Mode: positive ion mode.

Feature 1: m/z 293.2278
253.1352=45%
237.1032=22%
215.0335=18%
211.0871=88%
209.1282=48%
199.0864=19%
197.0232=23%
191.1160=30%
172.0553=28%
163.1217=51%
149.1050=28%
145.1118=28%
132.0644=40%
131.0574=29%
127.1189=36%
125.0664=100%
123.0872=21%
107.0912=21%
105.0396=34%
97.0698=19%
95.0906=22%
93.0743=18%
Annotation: No annotation. Elutes at 4.3 min.

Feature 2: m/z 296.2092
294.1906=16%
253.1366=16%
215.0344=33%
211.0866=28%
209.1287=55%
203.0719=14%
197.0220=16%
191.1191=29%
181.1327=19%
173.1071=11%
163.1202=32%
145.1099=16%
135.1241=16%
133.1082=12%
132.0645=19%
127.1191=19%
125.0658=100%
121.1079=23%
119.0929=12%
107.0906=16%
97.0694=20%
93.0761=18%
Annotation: Not annotated. Elutes at 4.4 min.

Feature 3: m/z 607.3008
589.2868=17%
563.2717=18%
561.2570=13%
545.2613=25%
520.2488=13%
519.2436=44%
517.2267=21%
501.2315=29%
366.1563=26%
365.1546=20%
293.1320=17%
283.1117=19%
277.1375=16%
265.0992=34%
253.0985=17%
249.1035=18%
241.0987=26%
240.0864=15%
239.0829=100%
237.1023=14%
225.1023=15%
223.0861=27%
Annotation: Tentative formulas, best first: C34H43N2O8+ 0.21; C27H48N2O11P+ 0.17. Mass differences fit H2O to 589.2868, C2H6O to 561.2570. Elutes at 4.4 min.

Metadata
Source: Homo sapiens
Instrument: maXis
Preparation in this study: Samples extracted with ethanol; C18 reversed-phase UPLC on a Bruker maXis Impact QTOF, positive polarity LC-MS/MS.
Sample: clinical group: healthy late preterm infant; material: oral cavity swab; method: C18 RP-UPLC maXis Impact positive mode
Repository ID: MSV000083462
